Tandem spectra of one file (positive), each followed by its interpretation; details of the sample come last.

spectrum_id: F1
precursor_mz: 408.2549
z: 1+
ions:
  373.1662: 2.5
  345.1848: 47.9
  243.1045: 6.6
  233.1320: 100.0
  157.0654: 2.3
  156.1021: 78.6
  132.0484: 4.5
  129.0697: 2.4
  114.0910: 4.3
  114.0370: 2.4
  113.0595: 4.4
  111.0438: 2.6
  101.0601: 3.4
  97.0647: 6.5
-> Candidate ion formulas, none certain: C26H34NO3+ 0.18. Fragments with one fitting formula: 156.1021 C8H14NO2+. Observed at 3.2 min.

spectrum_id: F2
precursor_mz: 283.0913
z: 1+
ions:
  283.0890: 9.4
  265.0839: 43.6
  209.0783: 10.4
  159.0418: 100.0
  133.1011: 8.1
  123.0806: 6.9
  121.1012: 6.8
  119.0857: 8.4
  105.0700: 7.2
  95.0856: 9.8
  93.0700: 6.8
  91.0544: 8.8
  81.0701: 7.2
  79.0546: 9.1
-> Fragments with one fitting formula: 105.0700 C8H9+, 95.0856 C7H11+, 93.0700 C7H9+, 91.0544 C7H7+, 81.0701 C6H9+, 79.0546 C6H7+. Observed at 3.3 min.

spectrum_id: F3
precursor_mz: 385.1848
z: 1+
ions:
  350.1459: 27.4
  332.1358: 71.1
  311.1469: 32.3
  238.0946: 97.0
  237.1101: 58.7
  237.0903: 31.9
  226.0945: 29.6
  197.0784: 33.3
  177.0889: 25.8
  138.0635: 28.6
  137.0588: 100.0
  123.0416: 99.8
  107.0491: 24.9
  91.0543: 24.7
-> Tentative composition C18H26N4NaO4+. Confidence 0.85. Observed at 3.7 min.

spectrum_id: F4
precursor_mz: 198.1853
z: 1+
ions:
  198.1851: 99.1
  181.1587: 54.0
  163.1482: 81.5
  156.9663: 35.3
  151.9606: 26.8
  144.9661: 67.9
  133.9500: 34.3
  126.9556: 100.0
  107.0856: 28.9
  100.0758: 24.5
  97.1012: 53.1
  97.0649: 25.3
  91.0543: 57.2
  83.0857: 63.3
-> The ion is C12H24NO+. This scan alone may not settle the call. Confidence 0.98. Observed at 3.7 min.

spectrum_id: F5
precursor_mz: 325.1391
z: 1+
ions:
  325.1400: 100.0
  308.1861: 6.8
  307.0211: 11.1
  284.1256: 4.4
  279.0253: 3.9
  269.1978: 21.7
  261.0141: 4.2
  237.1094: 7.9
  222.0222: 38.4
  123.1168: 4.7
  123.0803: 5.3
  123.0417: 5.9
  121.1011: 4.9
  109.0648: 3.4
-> Tentative composition C18H22NaO4+. Another ion of the same compound would help confirm this. Observed at 3.7 min.

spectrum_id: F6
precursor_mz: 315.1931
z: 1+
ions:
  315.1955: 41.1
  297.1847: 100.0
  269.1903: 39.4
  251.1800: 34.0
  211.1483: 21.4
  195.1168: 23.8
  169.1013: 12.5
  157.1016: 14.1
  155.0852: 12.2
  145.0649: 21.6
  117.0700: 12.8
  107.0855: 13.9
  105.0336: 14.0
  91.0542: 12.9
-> Fragments with one fitting formula: 117.0700 C9H9+, 107.0855 C8H11+, 91.0542 C7H7+. Observed at 3.9 min.

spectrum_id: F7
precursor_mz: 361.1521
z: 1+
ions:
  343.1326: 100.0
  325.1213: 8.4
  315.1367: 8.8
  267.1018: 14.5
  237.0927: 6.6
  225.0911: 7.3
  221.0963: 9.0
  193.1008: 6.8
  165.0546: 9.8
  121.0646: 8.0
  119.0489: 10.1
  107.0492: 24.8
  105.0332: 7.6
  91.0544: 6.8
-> Reads as calcium adduct ion (CaC15H29O7+). Confidence 0.54. Observed at 3.3 min.

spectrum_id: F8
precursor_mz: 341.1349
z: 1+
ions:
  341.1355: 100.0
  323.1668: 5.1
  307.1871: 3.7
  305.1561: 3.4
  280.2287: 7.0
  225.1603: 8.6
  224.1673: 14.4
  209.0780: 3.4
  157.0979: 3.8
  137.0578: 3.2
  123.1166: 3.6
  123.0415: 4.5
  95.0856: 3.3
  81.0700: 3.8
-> Tentative composition C18H22NaO5+. Another ion of the same compound would help confirm this. Confidence 0.86. Observed at 3.4 min.

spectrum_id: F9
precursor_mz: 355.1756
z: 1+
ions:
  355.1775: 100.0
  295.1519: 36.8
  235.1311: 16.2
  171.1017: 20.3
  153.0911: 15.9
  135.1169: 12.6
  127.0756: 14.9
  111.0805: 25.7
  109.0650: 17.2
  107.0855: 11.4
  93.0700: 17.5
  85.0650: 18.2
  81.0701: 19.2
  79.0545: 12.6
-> Tentative composition C18H27O7+. Confidence 0.56. Observed at 3.8 min.

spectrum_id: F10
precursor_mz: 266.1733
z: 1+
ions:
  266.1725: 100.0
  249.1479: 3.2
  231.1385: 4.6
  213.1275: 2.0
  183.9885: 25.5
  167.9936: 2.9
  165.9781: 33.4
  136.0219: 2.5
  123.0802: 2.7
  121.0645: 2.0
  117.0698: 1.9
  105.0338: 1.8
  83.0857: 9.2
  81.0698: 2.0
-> The ion is C13H25NNaO3+. Another ion of the same compound would help confirm this. Observed at 3.6 min.

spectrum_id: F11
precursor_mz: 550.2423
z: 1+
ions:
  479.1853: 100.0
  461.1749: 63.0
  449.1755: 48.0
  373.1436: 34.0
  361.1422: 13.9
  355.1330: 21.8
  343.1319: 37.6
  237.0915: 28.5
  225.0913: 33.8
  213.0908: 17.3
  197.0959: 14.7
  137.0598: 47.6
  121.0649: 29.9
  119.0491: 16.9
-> Main product ions: 479.1853 C31H27O5+, 461.1749 C31H25O4+, 449.1755 C30H25O4+. Tentatively OCc1cc(Cc2cc(Cc3cc(CO)c(O)c(Cc4cccc(CO)c4O)c3)cc(CO)c2O)ccc1O or a related isomer (C31H32O8, [M+NH4]+). Confidence 0.51. Observed at 3.7 min.

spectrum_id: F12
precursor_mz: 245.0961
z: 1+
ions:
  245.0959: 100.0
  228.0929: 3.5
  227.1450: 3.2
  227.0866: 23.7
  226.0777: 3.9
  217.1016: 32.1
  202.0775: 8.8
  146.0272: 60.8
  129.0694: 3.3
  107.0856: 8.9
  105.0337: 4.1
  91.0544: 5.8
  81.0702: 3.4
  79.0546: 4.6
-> Tentative composition C18H13O+. May be an in-source fragment. Observed at 3.3 min.

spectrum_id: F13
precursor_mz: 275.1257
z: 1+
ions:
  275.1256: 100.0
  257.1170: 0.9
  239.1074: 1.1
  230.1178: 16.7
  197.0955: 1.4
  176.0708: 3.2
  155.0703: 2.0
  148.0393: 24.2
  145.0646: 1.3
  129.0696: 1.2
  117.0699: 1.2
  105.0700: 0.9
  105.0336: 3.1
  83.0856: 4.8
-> The ion is C14H20NaO4+. Another ion of the same compound would help confirm this. Observed at 3.2 min.

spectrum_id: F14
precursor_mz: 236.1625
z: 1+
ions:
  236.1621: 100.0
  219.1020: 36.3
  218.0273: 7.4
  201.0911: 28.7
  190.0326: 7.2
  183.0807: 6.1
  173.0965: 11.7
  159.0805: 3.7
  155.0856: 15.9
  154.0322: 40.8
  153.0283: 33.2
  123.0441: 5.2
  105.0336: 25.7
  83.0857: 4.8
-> Tentative composition C12H23NNaO2+. Another ion of the same compound would help confirm this. Observed at 3.5 min.

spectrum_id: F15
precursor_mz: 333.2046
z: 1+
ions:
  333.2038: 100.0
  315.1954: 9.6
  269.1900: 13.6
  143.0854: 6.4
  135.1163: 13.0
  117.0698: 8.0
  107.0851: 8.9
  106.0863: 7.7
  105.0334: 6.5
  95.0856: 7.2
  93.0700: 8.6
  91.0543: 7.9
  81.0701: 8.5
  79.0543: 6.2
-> Losses from the precursor: H2O to 315.1954, CH2O2 + H2O to 269.1900. Fragments with one fitting formula: 135.1163 C10H15+, 117.0698 C9H9+, 107.0851 C8H11+, 106.0863 C4H12NO2+, 95.0856 C7H11+, 93.0700 C7H9+, 91.0543 C7H7+, 81.0701 C6H9+. Observed at 3.9 min.

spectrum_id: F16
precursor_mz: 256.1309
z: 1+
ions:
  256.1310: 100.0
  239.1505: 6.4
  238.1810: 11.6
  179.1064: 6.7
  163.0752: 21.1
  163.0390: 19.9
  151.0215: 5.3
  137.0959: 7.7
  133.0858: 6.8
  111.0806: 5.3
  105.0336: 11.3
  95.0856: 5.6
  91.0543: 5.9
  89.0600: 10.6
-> Likely formula C14H19NO2 ([M+Na]+, ion C14H19NNaO2+). Another ion of the same compound would help confirm this. Confidence 0.87. Observed at 3.6 min.

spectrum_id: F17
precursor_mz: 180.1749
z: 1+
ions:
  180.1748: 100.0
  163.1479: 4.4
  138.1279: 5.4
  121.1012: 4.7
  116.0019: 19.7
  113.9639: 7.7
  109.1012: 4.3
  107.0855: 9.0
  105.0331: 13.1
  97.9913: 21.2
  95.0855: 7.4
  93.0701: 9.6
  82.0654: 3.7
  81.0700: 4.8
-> The ion is C12H22N+. May be an in-source fragment. Observed at 3.7 min.

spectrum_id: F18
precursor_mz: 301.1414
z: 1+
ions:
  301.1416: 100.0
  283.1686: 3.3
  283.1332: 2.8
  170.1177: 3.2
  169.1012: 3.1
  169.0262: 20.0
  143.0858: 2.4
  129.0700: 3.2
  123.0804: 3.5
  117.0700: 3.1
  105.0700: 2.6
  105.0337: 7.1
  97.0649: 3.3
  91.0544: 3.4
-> Assigned ions: 169.0262 C9H6NaO2+, 105.0337 C7H5O+. Likely formula C16H22O4 ([M+Na]+, ion C16H22NaO4+). Confidence 0.82. Observed at 3.8 min.

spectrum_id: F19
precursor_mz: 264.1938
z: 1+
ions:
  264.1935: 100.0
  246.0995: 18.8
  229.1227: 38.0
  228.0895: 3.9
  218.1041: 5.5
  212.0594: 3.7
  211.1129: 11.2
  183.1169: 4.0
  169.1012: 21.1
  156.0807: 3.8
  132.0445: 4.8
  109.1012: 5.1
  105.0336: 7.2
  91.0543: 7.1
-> The ion is C14H27NNaO2+. Another ion of the same compound would help confirm this. Observed at 3.5 min.

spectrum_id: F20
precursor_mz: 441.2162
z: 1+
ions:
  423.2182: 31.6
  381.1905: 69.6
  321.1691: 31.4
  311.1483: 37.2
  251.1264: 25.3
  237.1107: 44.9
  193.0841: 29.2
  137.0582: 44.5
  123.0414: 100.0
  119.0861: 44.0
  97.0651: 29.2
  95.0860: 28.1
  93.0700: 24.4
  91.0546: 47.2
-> Fragments with one fitting formula: 119.0861 C9H11+, 97.0651 C6H9O+, 95.0860 C7H11+, 93.0700 C7H9+, 91.0546 C7H7+. Observed at 3.9 min.

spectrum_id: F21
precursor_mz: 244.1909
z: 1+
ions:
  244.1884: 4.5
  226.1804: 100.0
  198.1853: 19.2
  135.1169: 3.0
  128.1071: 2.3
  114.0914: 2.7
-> Peaks explained: 226.1804 C13H24NO2+, 198.1853 C12H24NO+. [M+H]+ of C13H25NO3; best candidate, uncertain: 5-(dibutylamino)-5-oxopentanoic acid, CCCCN(CCCC)C(=O)CCCC(=O)O. Likely class: Fatty Acyls. Confidence 0.51. Observed at 3.6 min.
Ranked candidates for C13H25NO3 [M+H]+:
- 5-(dibutylamino)-5-oxopentanoic acid, CCCCN(CCCC)C(=O)CCCC(=O)O 51%
- 5-[bis(2-methylpropyl)amino]-5-oxopentanoic acid, CC(C)CN(CC(C)C)C(=O)CCCC(=O)O 5%
- something else 44%

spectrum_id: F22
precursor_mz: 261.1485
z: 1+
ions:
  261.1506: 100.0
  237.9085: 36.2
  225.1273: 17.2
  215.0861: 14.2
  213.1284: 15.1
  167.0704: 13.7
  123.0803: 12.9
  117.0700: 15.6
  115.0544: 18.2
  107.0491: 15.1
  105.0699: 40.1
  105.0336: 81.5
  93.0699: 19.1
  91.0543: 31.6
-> Losses from the precursor: 2 H2O to 225.1273. Fragments with one fitting formula: 117.0700 C9H9+, 115.0544 C9H7+, 105.0699 C8H9+, 93.0699 C7H9+, 91.0543 C7H7+. Observed at 3.3 min.

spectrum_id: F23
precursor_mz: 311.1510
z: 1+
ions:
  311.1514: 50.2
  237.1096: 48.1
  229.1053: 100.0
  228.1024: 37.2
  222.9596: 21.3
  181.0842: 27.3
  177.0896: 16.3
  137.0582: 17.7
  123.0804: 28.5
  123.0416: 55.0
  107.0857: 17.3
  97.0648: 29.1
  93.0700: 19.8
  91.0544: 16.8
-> Fragments with one fitting formula: 107.0857 C8H11+, 93.0700 C7H9+, 91.0544 C7H7+. Observed at 3.7 min.

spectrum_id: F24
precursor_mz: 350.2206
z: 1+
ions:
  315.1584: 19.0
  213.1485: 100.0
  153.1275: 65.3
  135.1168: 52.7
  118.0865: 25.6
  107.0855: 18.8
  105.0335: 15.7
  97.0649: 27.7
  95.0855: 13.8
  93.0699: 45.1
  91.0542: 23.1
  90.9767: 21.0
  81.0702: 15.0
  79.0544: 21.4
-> Fragments with one fitting formula: 135.1168 C10H15+, 118.0865 C5H12NO2+, 107.0855 C8H11+, 95.0855 C7H11+, 93.0699 C7H9+, 91.0542 C7H7+, 81.0702 C6H9+, 79.0544 C6H7+. Observed at 3.6 min.

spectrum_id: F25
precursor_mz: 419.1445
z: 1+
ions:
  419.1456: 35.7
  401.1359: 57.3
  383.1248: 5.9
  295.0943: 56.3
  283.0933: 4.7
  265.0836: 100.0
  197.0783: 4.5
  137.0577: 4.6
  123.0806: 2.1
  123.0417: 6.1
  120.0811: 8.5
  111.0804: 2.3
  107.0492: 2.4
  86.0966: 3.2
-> Likely formula C23H24O6 ([M+Na]+, ion C23H24NaO6+). Another ion of the same compound would help confirm this. Confidence 0.79. Observed at 3.4 min.

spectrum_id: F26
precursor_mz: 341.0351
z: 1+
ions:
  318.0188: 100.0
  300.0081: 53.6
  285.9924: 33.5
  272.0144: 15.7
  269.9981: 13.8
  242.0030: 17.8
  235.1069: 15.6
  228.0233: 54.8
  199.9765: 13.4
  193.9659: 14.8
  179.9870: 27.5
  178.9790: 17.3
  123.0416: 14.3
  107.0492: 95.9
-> Not annotated. Observed at 3.5 min.

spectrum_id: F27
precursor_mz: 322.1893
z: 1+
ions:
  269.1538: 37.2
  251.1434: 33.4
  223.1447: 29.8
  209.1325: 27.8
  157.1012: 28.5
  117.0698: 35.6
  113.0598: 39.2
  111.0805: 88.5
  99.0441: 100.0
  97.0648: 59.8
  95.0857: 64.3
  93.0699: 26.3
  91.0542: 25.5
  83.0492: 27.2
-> Fragments with one fitting formula: 157.1012 C12H13+, 117.0698 C9H9+, 95.0857 C7H11+, 93.0699 C7H9+, 91.0542 C7H7+, 83.0492 C5H7O+. Observed at 3.7 min.

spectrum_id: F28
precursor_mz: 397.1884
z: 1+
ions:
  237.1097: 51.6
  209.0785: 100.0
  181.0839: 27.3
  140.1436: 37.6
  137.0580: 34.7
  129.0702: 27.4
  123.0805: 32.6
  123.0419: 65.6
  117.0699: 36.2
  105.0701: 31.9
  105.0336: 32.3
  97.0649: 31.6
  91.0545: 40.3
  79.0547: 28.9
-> Fragments with one fitting formula: 140.1436 C9H18N+, 129.0702 C10H9+, 117.0699 C9H9+, 105.0701 C8H9+, 97.0649 C6H9O+, 91.0545 C7H7+, 79.0547 C6H7+. Observed at 3.9 min.

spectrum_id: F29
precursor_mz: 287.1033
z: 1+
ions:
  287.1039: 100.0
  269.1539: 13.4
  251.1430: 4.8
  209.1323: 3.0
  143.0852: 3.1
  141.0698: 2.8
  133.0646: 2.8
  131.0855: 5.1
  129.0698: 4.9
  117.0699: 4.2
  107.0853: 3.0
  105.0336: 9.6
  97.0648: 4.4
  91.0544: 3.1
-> Fragments with one fitting formula: 143.0852 C11H11+, 141.0698 C11H9+, 131.0855 C10H11+, 129.0698 C10H9+, 117.0699 C9H9+, 107.0853 C8H11+, 91.0544 C7H7+. Observed at 3.9 min.

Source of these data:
Sample origin: Marinobacter
Acquired on: Q Exactive
Preparation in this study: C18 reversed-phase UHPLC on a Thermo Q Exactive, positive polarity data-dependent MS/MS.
Project: Bacterial inhibitory zone exp 20190118
